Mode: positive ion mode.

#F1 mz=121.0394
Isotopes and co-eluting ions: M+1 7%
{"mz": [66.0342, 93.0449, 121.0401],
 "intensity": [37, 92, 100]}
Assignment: Composition C6H5N2O+; not identified further. A better scan would help confirm this. Retention time: 289 s. Energy setting: 53.
Candidates for C6H6N2O2 [M+H-H2O]+, with the chance of each: Urocanic acid, O=C(O)C=Cc1cnc[nH]1, p=0.30; other, p=0.70
Fragment ions: 66.0342: C4H4N+ loss of C2HNO; 93.0449: C5H5N2+ loss of CO; 121.0401: precursor

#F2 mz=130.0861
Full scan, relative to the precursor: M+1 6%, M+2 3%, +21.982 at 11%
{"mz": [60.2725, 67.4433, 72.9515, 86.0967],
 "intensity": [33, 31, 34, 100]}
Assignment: Ion C6H12NO2+, likely [M+H]+ of C6H11NO2; structure open. Class: Carboxylic acids and derivatives. A better scan would help confirm this. Retention time: 289 s. Energy setting: 53.
Candidates for C6H11NO2 [M+H]+, with the chance of each: Pipecolic acid, O=C(O)C1CCCCN1, p=0.13; other, p=0.87
Fragment ions: 86.0967: C5H12N+ loss of CO2

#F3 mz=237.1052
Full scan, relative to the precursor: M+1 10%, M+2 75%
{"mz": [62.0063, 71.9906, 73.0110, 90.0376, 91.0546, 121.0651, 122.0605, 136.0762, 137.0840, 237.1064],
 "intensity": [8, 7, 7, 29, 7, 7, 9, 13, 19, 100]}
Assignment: Tentatively 4-(5,6-dihydro-4H-1,3-thiazin-2-ylamino)-3,5-dimethylphenol, Cc1cc(O)cc(C)c1NC1=NCCCS1 or a related isomer (C12H16N2OS, [M+H]+). Retention time: 295 s. Energy setting: 53.
Candidates for C12H16N2OS [M+H]+, with the chance of each: 4-(5,6-dihydro-4H-1,3-thiazin-2-ylamino)-3,5-dimethylphenol, Cc1cc(O)cc(C)c1NC1=NCCCS1, p=0.41; 3-(5,6-dihydro-4H-1,3-thiazin-2-ylamino)-2,4-dimethylphenol, Cc1ccc(O)c(C)c1NC1=NCCCS1, p=0.14; other, p=0.45
Fragment ions: 62.0063: CH4NS+; 71.9906: C2H2NS+; 73.0110: C3H5S+; 90.0376: C3H8NS+; 91.0546: C7H7+; 121.0651: C8H9O+; 122.0605: C7H8NO+; 136.0762: C8H10NO+; 137.0840: C8H11NO+•; 237.1064: precursor

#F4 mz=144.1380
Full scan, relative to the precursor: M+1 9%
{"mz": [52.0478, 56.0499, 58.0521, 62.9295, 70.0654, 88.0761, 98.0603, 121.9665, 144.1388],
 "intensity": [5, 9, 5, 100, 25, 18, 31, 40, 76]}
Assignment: Ion C8H18NO+, likely [M+H]+ of C8H17NO; structure open. Some main peaks are unassigned, so the spectrum may be mixed. Retention time: 292 s. Energy setting: 53.

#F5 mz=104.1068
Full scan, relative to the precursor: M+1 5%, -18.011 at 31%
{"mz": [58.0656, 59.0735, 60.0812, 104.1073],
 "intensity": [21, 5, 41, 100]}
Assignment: Tentatively Choline, C[N+](C)(C)CCO or a related isomer (C5H14NO, [M]+). Class: Organonitrogen compounds. Retention time: 288 s. Energy setting: 53.
Candidates for C5H14NO [M]+, with the chance of each: Choline, C[N+](C)(C)CCO, p=0.47; other, p=0.53
Fragment ions: 58.0656: C3H8N+ loss of C2H6O; 60.0812: C3H10N+ loss of C2H4O; 104.1073: precursor

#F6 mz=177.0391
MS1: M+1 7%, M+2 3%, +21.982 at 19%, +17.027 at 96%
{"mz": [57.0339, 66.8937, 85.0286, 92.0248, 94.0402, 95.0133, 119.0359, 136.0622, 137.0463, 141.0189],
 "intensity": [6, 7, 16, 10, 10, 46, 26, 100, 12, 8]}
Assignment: Ion C6H9O6+, likely [M+H]+ of C6H8O6; structure open. Some main peaks are unassigned, so the spectrum may be mixed. Retention time: 295 s. Energy setting: 53.

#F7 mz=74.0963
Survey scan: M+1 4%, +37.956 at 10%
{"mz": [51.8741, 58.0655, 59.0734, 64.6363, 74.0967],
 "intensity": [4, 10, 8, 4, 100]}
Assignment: Composition C4H12N+; not identified further. Class: Organonitrogen compounds. Retention time: 286 s. Energy setting: 53.
Candidates, with the chance of each: Tetramethylammonium, C[N+](C)(C)C as [M]+, p=0.30; N,N-Dimethylethylamine, CCN(C)C as [M+H]+, p=0.09; other, p=0.61
Fragment ions: 58.0655: C3H8N+ loss of CH4; 74.0967: precursor

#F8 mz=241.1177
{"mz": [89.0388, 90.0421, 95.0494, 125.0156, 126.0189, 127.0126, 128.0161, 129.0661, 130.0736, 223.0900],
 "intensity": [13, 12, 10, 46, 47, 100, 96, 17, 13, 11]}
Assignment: No annotation. The spectrum may be mixed. Retention time: 289 s. Energy setting: 53.

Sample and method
Organism: Rattus norvegicus
MS platform: Thermo Q Exactive Orbitrap
Health: control (group housed)
Dose: 15 mg/kg/day
Time: 3 weeks treatment
Material: serum
Treatment: fluoxetine
Sample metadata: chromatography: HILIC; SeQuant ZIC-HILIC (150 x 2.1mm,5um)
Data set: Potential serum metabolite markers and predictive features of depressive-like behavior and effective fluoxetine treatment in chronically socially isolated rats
